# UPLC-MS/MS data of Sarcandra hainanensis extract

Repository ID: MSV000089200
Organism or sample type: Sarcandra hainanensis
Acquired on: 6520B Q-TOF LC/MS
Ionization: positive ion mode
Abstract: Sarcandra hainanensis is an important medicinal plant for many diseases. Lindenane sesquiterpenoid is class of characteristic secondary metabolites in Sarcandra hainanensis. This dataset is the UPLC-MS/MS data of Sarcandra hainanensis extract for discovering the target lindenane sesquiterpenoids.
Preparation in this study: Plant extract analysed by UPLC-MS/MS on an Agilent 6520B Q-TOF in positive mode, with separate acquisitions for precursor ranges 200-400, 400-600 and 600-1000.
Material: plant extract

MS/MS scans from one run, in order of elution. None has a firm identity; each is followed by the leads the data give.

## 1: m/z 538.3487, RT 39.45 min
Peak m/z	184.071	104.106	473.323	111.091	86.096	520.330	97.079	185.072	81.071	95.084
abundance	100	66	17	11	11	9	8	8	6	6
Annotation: Probably LPC 18:1;O, C26H52NO8P, as [M+H]+. A better scan would help confirm this. Confidence 0.75.
Assigned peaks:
  81.071 C6H9+
  86.096 C5H12N+
  95.084 C7H11+
  104.106 C5H14NO+
  184.071 C5H15NO4P+
  473.323 C22H50O8P+ (loss of C4H3N)

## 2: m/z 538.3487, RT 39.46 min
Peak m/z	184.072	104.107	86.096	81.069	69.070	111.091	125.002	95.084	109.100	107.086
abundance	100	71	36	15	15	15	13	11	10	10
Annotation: Probably LPC 18:1;O, C26H52NO8P, as [M+H]+. Confidence 0.80.
Assigned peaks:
  69.070 C5H9+
  81.069 C6H9+
  86.096 C5H12N+
  95.084 C7H11+
  104.107 C5H14NO+
  107.086 C8H11+
  109.100 C8H13+
  184.072 C5H15NO4P+

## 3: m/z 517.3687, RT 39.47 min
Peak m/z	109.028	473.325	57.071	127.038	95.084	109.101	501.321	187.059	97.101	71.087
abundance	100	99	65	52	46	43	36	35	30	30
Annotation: Low-mass fragments fit 109.101 C8H13+, 97.101 C7H13+. No confident formula. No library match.

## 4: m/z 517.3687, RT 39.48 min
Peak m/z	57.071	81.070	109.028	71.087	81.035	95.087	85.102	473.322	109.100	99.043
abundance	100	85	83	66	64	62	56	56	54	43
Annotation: Low-mass fragments fit 109.100 C8H13+, 85.102 C6H13+, 81.070 C6H9+, 57.071 C4H9+. No confident formula. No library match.

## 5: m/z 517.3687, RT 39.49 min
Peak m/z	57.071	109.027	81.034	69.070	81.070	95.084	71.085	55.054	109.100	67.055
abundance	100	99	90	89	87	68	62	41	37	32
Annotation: Low-mass fragments fit 81.070 C6H9+, 81.034 C5H5O+, 71.085 C5H11+, 69.070 C5H9+, 67.055 C5H7+, 57.071 C4H9+, 55.054 C4H7+. Ranked ion formulas (unconfirmed): C26H54NaO8+ (score 0.16, explains 85%). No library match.

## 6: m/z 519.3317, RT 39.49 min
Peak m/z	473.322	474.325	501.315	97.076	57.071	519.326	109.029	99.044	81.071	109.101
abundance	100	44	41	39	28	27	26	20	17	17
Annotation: Low-mass fragments fit 109.101 C8H13+, 109.029 C6H5O2+, 99.044 C5H7O2+, 97.076 C5H9N2+. No confident formula. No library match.

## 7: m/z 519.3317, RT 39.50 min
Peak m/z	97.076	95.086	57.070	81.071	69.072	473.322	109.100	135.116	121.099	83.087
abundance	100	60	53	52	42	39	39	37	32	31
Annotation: Low-mass fragments fit 135.116 C10H15+, 97.076 C5H9N2+, 95.086 C7H11+, 57.070 C4H9+. No confident formula. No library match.

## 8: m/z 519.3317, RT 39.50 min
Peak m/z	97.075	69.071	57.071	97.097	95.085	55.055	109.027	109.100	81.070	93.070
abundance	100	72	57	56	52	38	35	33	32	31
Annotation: Low-mass fragments fit 97.075 C5H9N2+, 95.085 C7H11+, 93.070 C7H9+, 81.070 C6H9+, 69.071 C5H9+, 57.071 C4H9+. No confident formula. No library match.

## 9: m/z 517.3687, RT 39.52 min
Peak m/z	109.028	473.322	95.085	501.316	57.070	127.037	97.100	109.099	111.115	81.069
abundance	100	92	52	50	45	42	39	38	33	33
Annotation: Low-mass fragments fit 97.100 C7H13+, 95.085 C7H11+, 81.069 C6H9+, 57.070 C4H9+. No confident formula. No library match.

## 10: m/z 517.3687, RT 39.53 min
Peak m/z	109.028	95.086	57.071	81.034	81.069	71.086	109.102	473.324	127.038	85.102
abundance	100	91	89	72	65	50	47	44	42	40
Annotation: Low-mass fragments fit 109.102 C8H13+, 95.086 C7H11+, 85.102 C6H13+. No confident formula. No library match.

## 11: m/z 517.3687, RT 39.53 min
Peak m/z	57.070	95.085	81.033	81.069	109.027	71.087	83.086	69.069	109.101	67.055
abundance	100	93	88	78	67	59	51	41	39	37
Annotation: Low-mass fragments fit 109.101 C8H13+, 95.085 C7H11+, 83.086 C6H11+, 81.069 C6H9+, 69.069 C5H9+, 67.055 C5H7+, 57.070 C4H9+. Ranked ion formulas (unconfirmed): C28H53O8+ (score 0.16, explains 72%); C26H54NaO8+ (score 0.15, explains 79%). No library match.

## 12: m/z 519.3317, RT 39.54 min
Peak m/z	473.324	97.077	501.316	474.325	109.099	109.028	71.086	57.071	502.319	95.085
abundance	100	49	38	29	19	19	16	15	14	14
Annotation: Mass differences fit CH2O2 to 473.324. Low-mass fragments fit 95.085 C7H11+, 71.086 C5H11+. No confident formula. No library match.

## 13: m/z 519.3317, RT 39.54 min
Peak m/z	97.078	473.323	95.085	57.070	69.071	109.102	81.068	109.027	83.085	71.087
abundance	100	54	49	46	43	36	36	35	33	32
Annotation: Mass differences fit CH2O2 to 473.323. Low-mass fragments fit 109.102 C8H13+, 95.085 C7H11+, 83.085 C6H11+, 69.071 C5H9+, 57.070 C4H9+. No confident formula. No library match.

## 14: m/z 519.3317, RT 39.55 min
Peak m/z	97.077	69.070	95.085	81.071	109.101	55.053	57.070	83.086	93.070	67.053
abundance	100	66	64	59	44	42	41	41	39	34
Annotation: Low-mass fragments fit 109.101 C8H13+, 95.085 C7H11+, 93.070 C7H9+, 83.086 C6H11+, 81.071 C6H9+, 69.070 C5H9+, 67.053 C5H7+, 57.070 C4H9+, 55.053 C4H7+. No confident formula. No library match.

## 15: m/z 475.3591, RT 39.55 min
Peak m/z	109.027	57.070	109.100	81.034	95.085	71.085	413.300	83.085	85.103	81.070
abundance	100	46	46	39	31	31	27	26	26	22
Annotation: Low-mass fragments fit 95.085 C7H11+, 83.085 C6H11+, 81.070 C6H9+, 71.085 C5H11+, 57.070 C4H9+. No confident formula. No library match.

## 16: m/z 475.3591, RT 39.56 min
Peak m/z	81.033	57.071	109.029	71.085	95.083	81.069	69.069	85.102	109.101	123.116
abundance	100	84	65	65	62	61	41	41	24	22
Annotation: Low-mass fragments fit 123.116 C9H15+, 109.101 C8H13+, 109.029 C6H5O2+, 85.102 C6H13+, 71.085 C5H11+, 69.069 C5H9+, 57.071 C4H9+. No confident formula. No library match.

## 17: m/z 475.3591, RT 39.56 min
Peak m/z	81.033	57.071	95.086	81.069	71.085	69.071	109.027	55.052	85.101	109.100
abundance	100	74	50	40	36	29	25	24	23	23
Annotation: Low-mass fragments fit 95.086 C7H11+, 85.101 C6H13+, 71.085 C5H11+. No confident formula. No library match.

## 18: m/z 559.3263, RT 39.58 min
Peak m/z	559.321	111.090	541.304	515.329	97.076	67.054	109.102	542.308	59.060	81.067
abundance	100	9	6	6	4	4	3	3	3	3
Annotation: Low-mass fragments fit 109.102 C8H13+, 97.076 C5H9N2+, 67.054 C5H7+, 59.060 C2H7N2+. No confident formula. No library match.

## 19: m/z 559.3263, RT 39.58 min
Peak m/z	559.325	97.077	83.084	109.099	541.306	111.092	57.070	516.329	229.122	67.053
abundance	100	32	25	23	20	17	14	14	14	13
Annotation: Low-mass fragments fit 111.092 C6H11N2+, 97.077 C5H9N2+, 83.084 C6H11+, 57.070 C4H9+. No confident formula. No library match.

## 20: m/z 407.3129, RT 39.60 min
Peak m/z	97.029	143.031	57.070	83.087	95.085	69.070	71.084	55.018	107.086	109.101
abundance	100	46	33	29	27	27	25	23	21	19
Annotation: Best ion formula, uncertain: C25H43O4+. Confidence 0.56.
Assigned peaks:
  55.018 C3H3O+
  57.070 C4H9+
  69.070 C5H9+
  95.085 C7H11+
  97.029 C5H5O2+
  107.086 C8H11+
  109.101 C8H13+

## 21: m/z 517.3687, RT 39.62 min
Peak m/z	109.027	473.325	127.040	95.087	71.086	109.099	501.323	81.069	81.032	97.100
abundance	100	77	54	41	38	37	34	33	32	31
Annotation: Low-mass fragments fit 97.100 C7H13+, 71.086 C5H11+. No confident formula. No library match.

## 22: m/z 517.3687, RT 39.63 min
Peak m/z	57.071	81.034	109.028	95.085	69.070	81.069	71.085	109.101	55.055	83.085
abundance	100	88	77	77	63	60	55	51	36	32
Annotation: Low-mass fragments fit 109.101 C8H13+, 95.085 C7H11+, 83.085 C6H11+, 81.069 C6H9+, 81.034 C5H5O+, 71.085 C5H11+, 69.070 C5H9+, 57.071 C4H9+, 55.055 C4H7+. Ranked ion formulas (unconfirmed): C32H53O3S+ (score 0.19, explains 85%); C28H53O8+ (score 0.11, explains 85%). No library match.

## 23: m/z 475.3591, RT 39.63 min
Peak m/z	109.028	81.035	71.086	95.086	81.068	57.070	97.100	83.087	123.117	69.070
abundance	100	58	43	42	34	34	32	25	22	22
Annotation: Low-mass fragments fit 123.117 C9H15+, 109.028 C6H5O2+, 97.100 C7H13+, 95.086 C7H11+, 71.086 C5H11+, 69.070 C5H9+, 57.070 C4H9+. No confident formula. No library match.

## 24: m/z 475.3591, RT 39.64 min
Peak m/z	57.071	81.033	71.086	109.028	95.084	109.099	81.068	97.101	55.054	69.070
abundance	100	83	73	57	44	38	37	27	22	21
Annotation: Low-mass fragments fit 109.028 C6H5O2+, 97.101 C7H13+, 71.086 C5H11+, 69.070 C5H9+, 57.071 C4H9+, 55.054 C4H7+. No confident formula. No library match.

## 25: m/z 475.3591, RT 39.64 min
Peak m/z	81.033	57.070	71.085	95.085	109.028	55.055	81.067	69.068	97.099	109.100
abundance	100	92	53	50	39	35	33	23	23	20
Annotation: Low-mass fragments fit 109.100 C8H13+, 95.085 C7H11+, 71.085 C5H11+, 57.070 C4H9+, 55.055 C4H7+. No confident formula. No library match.

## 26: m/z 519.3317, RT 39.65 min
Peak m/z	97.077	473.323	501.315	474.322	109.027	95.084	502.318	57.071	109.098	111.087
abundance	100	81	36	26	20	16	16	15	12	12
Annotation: Low-mass fragments fit 97.077 C5H9N2+, 57.071 C4H9+. No confident formula. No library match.

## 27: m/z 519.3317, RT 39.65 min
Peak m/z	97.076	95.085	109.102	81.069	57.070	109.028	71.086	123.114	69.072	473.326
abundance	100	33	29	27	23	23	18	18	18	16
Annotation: Mass differences fit CH2O2 to 473.326. Low-mass fragments fit 97.076 C5H9N2+, 95.085 C7H11+, 71.086 C5H11+, 57.070 C4H9+. No confident formula. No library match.

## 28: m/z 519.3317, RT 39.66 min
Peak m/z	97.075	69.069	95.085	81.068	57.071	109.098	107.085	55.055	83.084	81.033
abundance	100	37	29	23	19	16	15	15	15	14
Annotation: Low-mass fragments fit 107.085 C8H11+, 97.075 C5H9N2+, 95.085 C7H11+, 83.084 C6H11+, 69.069 C5H9+, 57.071 C4H9+, 55.055 C4H7+. No confident formula. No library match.

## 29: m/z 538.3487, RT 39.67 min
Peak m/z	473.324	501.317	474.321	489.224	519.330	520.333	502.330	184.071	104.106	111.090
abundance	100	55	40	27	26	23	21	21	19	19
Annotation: Best ion formula, uncertain: C26H53NO8P+. Confidence 0.67.
Assigned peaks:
  104.106 C5H14NO+
  184.071 C5H15NO4P+
  501.317 C26H48NO6P+•
  502.330 C26H49NO6P+ (loss of 2 H2O)
  520.333 C26H51NO7P+ (loss of H2O)

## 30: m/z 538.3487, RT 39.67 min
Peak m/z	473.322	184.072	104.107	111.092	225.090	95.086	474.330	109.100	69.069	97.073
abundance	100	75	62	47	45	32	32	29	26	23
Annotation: Mass differences fit CH2O2 + H2O to 474.330. Low-mass fragments fit 111.092 C6H11N2+, 104.107 C5H14NO+, 95.086 C7H11+, 69.069 C5H9+. Commonly read as 104.107 (choline), though other structures fit. No confident formula. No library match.
